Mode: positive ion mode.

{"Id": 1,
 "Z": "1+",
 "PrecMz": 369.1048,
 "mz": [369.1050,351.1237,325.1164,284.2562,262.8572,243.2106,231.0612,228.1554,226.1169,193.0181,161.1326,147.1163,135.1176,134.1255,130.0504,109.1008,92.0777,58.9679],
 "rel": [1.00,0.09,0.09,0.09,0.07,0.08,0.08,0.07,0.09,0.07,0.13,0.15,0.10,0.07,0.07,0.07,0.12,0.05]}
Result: Ion formula C17H18N2NaO6+; adduct and structure open. Another ion of the same compound would help confirm this. RT 8.9 min.

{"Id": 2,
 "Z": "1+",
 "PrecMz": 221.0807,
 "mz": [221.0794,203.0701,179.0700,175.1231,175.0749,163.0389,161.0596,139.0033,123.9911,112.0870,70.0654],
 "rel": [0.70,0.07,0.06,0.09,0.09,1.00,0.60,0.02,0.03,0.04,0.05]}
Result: [M+H]+ of C12H12O4; a weak lead is hispolon, CC(=O)C=C(O)C=Cc1ccc(O)c(O)c1 or something close to it. (p = 0.54). RT 8.9 min.
Peak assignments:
- 221.0794 C12H13O4+ precursor
- 203.0701 C12H11O3+
- 179.0700 C10H11O3+
- 175.0749 C11H11O2+
- 163.0389 C9H7O3+
- 161.0596 C10H9O2+
Chance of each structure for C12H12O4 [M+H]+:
- hispolon, CC(=O)C=C(O)C=Cc1ccc(O)c(O)c1 0.47
- other 0.53

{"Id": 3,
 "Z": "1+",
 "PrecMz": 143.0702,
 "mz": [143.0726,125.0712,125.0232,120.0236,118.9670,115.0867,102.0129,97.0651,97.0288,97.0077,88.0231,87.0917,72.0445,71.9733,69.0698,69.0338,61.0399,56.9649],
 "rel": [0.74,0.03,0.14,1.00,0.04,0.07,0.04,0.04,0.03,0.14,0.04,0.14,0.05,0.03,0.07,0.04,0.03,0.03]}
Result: Fragments with one fitting formula: 69.0698 C5H9+. No formula scored well. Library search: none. RT 9.0 min.

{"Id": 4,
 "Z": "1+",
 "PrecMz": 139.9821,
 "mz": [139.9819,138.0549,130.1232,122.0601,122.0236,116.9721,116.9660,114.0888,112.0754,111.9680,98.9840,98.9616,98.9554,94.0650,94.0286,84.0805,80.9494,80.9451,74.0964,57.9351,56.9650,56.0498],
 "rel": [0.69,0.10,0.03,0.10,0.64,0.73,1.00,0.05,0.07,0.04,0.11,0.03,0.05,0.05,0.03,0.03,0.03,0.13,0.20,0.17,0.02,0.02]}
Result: Reads as inorganic or metal-containing ion. (p = 0.80). RT 8.6 min.

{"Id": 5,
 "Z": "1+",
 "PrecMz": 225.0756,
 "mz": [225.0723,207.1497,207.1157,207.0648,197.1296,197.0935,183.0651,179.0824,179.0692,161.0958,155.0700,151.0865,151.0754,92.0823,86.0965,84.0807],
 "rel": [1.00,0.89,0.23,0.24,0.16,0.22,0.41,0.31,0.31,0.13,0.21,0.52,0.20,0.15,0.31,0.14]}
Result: Neutral losses: H2O to 207.0648, C2H2O to 183.0651, CH2O2 to 179.0692, C2H2O3 to 151.0754. Fragments with one fitting formula: 155.0700 C8H11O3+, 151.0865 C8H11N2O+, 151.0754 C9H11O2+. No formula scored well. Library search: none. RT 9.0 min.

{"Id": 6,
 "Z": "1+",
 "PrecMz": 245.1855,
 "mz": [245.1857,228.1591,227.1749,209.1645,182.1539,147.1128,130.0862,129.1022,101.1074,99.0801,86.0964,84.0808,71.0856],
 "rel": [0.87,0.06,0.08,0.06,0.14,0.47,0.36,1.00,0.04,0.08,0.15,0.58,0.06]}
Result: [M+H]+ of C12H24N2O3; best candidate, uncertain: 6-amino-2-(hexanoylamino)hexanoic acid, CCCCCC(=O)NC(CCCCN)C(=O)O. (p = 0.63). RT 8.8 min.
Peak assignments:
- 245.1857 C12H25N2O3+ precursor
- 228.1591 C12H22NO3+
- 227.1749 C12H23N2O2+
- 209.1645 C12H21N2O+
- 182.1539 C11H20NO+
- 147.1128 C6H15N2O2+
- 130.0862 C6H12NO2+
- 129.1022 C6H13N2O+
- 101.1074 C5H13N2+
- 99.0801 C6H11O+
- 86.0964 C5H12N+
- 84.0808 C5H10N+
- 71.0856 C5H11+
Chance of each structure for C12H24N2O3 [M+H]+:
- 6-amino-2-(hexanoylamino)hexanoic acid, CCCCCC(=O)NC(CCCCN)C(=O)O 0.63
- 2-amino-6-(hexanoylamino)hexanoic acid, CCCCCC(=O)NCCCCC(N)C(=O)O 0.05
- other 0.32

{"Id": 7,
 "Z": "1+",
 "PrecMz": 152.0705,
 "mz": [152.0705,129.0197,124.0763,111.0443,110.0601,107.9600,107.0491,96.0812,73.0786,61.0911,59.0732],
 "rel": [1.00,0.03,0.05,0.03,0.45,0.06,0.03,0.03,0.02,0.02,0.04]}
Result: [M+H]+ of C8H9NO2, probably Acetaminophen, CC(=O)Nc1ccc(O)cc1. (p = 0.70). RT 8.8 min.
Peak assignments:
- 152.0705 C8H10NO2+ precursor
- 124.0763 C7H10NO+
- 111.0443 C6H7O2+
- 110.0601 C6H8NO+
- 107.0491 C7H7O+
- 96.0812 C6H10N+
Chance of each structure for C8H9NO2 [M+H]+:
- Acetaminophen, CC(=O)Nc1ccc(O)cc1 0.70
- other 0.30

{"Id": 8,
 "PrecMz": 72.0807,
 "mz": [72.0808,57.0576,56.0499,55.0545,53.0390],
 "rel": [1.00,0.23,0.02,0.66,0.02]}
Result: Likely formula C4H9N ([M+H]+, ion C4H10N+). (p = 0.92). RT 8.9 min.
Peak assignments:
- 72.0808 C4H10N+ precursor
- 55.0545 C4H7+
Chance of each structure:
- Pyrrolidine, C1CCNC1 as [M+H]+ 0.19
- 1-amino-2-methylpropan-2-ol, CC(C)(O)CN as [M+H-H2O]+ 0.05
- other 0.76

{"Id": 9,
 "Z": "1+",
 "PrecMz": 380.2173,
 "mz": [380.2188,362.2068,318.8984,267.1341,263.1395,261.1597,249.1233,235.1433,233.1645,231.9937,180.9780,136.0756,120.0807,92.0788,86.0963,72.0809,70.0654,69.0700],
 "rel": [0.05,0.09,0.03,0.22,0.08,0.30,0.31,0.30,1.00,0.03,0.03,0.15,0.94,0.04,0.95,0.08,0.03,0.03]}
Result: [M+H]+ of C19H29N3O5; a weak lead is Leu-Phe-Thr, CC(C)CC(N)C(=O)NC(Cc1ccccc1)C(=O)NC(C(=O)O)C(C)O or something close to it. (p = 0.52). RT 8.8 min.
Peak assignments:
- 380.2188 C19H30N3O5+ precursor
- 362.2068 C19H28N3O4+
- 267.1341 C13H19N2O4+
- 263.1395 C14H19N2O3+
- 261.1597 C15H21N2O2+
- 249.1233 C13H17N2O3+
- 235.1433 C13H19N2O2+
- 233.1645 C14H21N2O+
- 136.0756 C8H10NO+
- 120.0807 C8H10N+
- 86.0963 C5H12N+
- 72.0809 C4H10N+
Chance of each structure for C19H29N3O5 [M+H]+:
- Ile-Phe-Thr, CCC(C)C(N)C(=O)NC(Cc1ccccc1)C(=O)NC(C(=O)O)C(C)O 0.22
- Leu-Phe-Thr, CC(C)CC(N)C(=O)NC(Cc1ccccc1)C(=O)NC(C(=O)O)C(C)O 0.19
- other 0.59

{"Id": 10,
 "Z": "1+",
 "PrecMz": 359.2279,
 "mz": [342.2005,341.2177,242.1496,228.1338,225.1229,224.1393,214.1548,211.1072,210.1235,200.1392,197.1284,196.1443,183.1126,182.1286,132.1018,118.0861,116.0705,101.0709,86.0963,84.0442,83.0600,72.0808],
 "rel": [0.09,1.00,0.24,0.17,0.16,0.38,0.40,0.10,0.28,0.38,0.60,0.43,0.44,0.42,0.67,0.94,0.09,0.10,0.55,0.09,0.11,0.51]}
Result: [M+H]+ of C16H30N4O5; a weak lead is Gln-Val-Leu, CC(C)CC(NC(=O)C(NC(=O)C(N)CCC(N)=O)C(C)C)C(=O)O or something close to it. (p = 0.51). RT 8.6 min.
Peak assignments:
- 341.2177 C16H29N4O4+
- 242.1496 C11H20N3O3+
- 228.1338 C10H18N3O3+
- 225.1229 C11H17N2O3+
- 224.1393 C11H18N3O2+
- 214.1548 C10H20N3O2+
- 211.1072 C10H15N2O3+
- 210.1235 C10H16N3O2+
- 200.1392 C9H18N3O2+
- 197.1284 C10H17N2O2+
- 196.1443 C10H18N3O+
- 183.1126 C9H15N2O2+
- 182.1286 C9H16N3O+
- 132.1018 C6H14NO2+
- 118.0861 C5H12NO2+
- 116.0705 C5H10NO2+
- 101.0709 C4H9N2O+
- 86.0963 C5H12N+
- 84.0442 C4H6NO+
- 83.0600 C4H7N2+
- 72.0808 C4H10N+
Chance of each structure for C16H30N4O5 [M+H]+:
- Gln-Val-Leu, CC(C)CC(NC(=O)C(NC(=O)C(N)CCC(N)=O)C(C)C)C(=O)O 0.33
- Gln-Val-Ile, CCC(C)C(NC(=O)C(NC(=O)C(N)CCC(N)=O)C(C)C)C(=O)O 0.12
- other 0.55

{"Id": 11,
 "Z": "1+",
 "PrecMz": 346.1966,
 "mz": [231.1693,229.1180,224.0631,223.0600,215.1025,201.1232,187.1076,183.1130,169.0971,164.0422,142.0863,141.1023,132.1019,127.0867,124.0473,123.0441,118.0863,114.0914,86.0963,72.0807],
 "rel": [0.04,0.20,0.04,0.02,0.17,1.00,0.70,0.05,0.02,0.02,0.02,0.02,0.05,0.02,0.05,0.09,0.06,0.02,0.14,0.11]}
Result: [M+H]+ of C15H27N3O6; a weak lead is Asp-Leu-Val, CC(C)CC(NC(=O)C(N)CC(=O)O)C(=O)NC(C(=O)O)C(C)C or something close to it. (p = 0.52). RT 8.9 min.
Peak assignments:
- 229.1180 C10H17N2O4+
- 215.1025 C9H15N2O4+
- 201.1232 C9H17N2O3+
- 187.1076 C8H15N2O3+
- 183.1130 C9H15N2O2+
- 132.1019 C6H14NO2+
- 123.0441 C7H7O2+
- 118.0863 C5H12NO2+
- 86.0963 C5H12N+
- 72.0807 C4H10N+
Chance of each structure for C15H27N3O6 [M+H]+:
- Asp-Leu-Val, CC(C)CC(NC(=O)C(N)CC(=O)O)C(=O)NC(C(=O)O)C(C)C 0.08
- Asp-Ile-Val, CCC(C)C(NC(=O)C(N)CC(=O)O)C(=O)NC(C(=O)O)C(C)C 0.07
- other 0.85

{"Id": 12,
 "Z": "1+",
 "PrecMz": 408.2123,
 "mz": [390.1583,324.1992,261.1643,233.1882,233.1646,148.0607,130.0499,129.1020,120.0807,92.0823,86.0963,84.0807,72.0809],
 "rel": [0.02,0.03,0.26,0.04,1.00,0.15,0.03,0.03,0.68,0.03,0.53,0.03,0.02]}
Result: Likely formula C20H29N3O6 ([M+H]+, ion C20H30N3O6+). (p = 0.99). RT 8.9 min.
Peak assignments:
- 233.1646 C14H21N2O+
- 148.0607 C5H10NO4+
- 120.0807 C8H10N+
- 86.0963 C5H12N+
Chance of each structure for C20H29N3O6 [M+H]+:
- Leu-Phe-Glu, CC(C)CC(N)C(=O)NC(Cc1ccccc1)C(=O)NC(CCC(=O)O)C(=O)O 0.28
- Ile-Phe-Glu, CCC(C)C(N)C(=O)NC(Cc1ccccc1)C(=O)NC(CCC(=O)O)C(=O)O 0.17
- other 0.55

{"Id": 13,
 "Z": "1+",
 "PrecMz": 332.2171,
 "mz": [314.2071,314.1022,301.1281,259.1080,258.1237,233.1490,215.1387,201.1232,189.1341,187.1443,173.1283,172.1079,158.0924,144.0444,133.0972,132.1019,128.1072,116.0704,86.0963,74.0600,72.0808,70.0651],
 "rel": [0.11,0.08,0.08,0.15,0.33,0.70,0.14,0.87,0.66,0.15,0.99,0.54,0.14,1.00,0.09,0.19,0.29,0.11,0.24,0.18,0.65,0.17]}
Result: Ion formula probably C15H30N3O5+. (p = 0.88). RT 8.9 min.
Peak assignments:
- 314.2071 C15H28N3O4+
- 233.1490 C10H21N2O4+
- 215.1387 C10H19N2O3+
- 201.1232 C9H17N2O3+
- 187.1443 C9H19N2O2+
- 173.1283 C8H17N2O2+
- 172.1079 C7H14N3O2+
- 158.0924 C6H12N3O2+
- 144.0444 C9H6NO+
- 133.0972 C5H13N2O2+
- 132.1019 C6H14NO2+
- 128.1072 C7H14NO+
- 116.0704 C5H10NO2+
- 86.0963 C5H12N+
- 74.0600 C3H8NO+
- 72.0808 C4H10N+
- 70.0651 C4H8N+
Chance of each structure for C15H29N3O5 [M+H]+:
- Ser-Ile-Ile, CCC(C)C(NC(=O)C(NC(=O)C(N)CO)C(C)CC)C(=O)O 0.15
- Thr-Val-Leu, CC(C)CC(NC(=O)C(NC(=O)C(N)C(C)O)C(C)C)C(=O)O 0.13
- Thr-Val-Ile, CCC(C)C(NC(=O)C(NC(=O)C(N)C(C)O)C(C)C)C(=O)O 0.05
- Val-Thr-Ile, CCC(C)C(NC(=O)C(NC(=O)C(N)C(C)C)C(C)O)C(=O)O 0.03
- other 0.64

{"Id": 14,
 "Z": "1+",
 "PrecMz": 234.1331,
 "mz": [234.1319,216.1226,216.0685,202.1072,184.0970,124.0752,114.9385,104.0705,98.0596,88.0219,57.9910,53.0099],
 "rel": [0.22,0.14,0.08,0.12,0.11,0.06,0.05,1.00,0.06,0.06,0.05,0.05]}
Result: [M+H]+ of C10H19NO5; best candidate, uncertain: Methyl pantothenate, COC(=O)CCNC(=O)C(O)C(C)(C)CO. (p = 0.65). RT 8.8 min.
Peak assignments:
- 234.1319 C10H20NO5+ precursor
- 216.1226 C10H18NO4+
- 202.1072 C9H16NO4+
- 184.0970 C9H14NO3+
- 124.0752 C7H10NO+
- 104.0705 C4H10NO2+
- 98.0596 C5H8NO+
Chance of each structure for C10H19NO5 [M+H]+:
- Methyl pantothenate, COC(=O)CCNC(=O)C(O)C(C)(C)CO 0.65
- other 0.35

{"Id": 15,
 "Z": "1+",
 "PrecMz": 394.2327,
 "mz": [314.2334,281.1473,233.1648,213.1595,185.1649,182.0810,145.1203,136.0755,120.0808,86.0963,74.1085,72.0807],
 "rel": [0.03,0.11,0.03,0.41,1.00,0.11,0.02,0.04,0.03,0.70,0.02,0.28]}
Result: [M+H]+ of C20H31N3O5; a weak lead is Leu-Val-Tyr, CC(C)CC(N)C(=O)NC(C(=O)NC(Cc1ccc(O)cc1)C(=O)O)C(C)C or something close to it. (p = 0.52). RT 8.8 min.
Peak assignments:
- 213.1595 C11H21N2O2+
- 185.1649 C10H21N2O+
- 182.0810 C9H12NO3+
- 86.0963 C5H12N+
- 72.0807 C4H10N+
Chance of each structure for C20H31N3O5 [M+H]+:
- Leu-Val-Tyr, CC(C)CC(N)C(=O)NC(C(=O)NC(Cc1ccc(O)cc1)C(=O)O)C(C)C 0.41
- Ile-Val-Tyr, CCC(C)C(N)C(=O)NC(C(=O)NC(Cc1ccc(O)cc1)C(=O)O)C(C)C 0.12
- other 0.47

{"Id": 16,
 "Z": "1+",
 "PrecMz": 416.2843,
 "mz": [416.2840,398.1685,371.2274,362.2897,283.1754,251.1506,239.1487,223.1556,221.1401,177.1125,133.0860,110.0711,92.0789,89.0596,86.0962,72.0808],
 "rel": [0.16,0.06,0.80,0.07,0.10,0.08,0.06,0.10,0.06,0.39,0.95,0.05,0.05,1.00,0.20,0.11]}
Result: Ion formula probably C18H42NO9+. Likely class: Organooxygen compounds. (p = 0.84). RT 9.0 min.
Peak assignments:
- 416.2840 C18H42NO9+ precursor
- 371.2274 C16H35O9+
- 283.1754 C12H27O7+
- 239.1487 C10H23O6+
- 223.1556 C13H21NO2+•
- 177.1125 C8H17O4+
- 133.0860 C6H13O3+
- 89.0596 C4H9O2+

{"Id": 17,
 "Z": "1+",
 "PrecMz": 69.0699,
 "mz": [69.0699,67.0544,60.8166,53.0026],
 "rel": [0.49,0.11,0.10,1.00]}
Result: Ion formula probably C5H9+. RT 9.0 min.

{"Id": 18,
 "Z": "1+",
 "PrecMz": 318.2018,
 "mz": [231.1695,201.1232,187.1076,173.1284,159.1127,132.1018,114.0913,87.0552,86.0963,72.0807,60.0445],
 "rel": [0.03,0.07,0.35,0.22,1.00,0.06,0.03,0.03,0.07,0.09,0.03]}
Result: Likely formula C14H27N3O5 ([M+H]+, ion C14H28N3O5+). (p = 0.99). RT 8.8 min.
Peak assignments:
- 201.1232 C9H17N2O3+
- 187.1076 C8H15N2O3+
- 173.1284 C8H17N2O2+
- 159.1127 C7H15N2O2+
- 132.1018 C6H14NO2+
- 86.0963 C5H12N+
- 72.0807 C4H10N+
Chance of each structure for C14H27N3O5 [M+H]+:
- Ser-Val-Leu, CC(C)CC(NC(=O)C(NC(=O)C(N)CO)C(C)C)C(=O)O 0.25
- Ser-Val-Ile, CCC(C)C(NC(=O)C(NC(=O)C(N)CO)C(C)C)C(=O)O 0.12
- other 0.63

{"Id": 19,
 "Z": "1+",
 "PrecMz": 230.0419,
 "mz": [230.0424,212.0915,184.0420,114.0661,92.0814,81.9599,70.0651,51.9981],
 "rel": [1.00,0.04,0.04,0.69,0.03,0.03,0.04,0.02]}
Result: Ion formula C10H9NNaO4+; adduct and structure open. Another ion of the same compound would help confirm this. RT 8.8 min.

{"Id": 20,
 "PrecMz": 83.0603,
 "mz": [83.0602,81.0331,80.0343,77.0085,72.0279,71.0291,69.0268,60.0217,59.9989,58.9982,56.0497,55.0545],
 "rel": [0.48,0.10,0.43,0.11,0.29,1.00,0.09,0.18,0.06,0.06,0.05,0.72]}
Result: Likely formula C4H6N2 ([M+H]+, ion C4H7N2+). Some main peaks are unassigned, so the spectrum may be mixed. RT 8.8 min.

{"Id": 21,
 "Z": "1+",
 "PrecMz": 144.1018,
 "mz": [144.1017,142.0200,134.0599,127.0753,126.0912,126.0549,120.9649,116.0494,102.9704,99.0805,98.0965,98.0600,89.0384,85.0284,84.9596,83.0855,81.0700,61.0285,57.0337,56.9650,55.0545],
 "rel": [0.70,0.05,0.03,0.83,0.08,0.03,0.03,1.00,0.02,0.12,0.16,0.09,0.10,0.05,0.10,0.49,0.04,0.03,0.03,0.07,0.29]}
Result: Ion formula C7H14NO2+; adduct and structure open. (p = 0.95). RT 8.8 min.
Peak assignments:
- 144.1017 C7H14NO2+ precursor
- 127.0753 C7H11O2+
- 126.0912 C7H12NO+
- 99.0805 C6H11O+
- 98.0965 C6H12N+
- 98.0600 C5H8NO+
- 85.0284 C4H5O2+
- 83.0855 C6H11+
- 81.0700 C6H9+
- 55.0545 C4H7+

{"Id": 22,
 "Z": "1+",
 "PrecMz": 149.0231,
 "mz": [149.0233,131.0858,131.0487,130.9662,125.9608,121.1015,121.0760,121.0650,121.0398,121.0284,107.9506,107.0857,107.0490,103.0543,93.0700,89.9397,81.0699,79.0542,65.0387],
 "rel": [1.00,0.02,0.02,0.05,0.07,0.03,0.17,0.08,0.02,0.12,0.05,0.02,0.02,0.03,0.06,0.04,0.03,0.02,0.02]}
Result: Ion formula C8H5O3+; adduct and structure open. RT 8.6 min.

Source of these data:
Species: Homo sapiens
Preparation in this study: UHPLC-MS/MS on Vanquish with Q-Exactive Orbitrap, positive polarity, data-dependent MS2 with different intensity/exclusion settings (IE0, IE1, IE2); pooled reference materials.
Material: stool
Treatment: omnivore diet
Method: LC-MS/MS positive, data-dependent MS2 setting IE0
Extract: wet
Study: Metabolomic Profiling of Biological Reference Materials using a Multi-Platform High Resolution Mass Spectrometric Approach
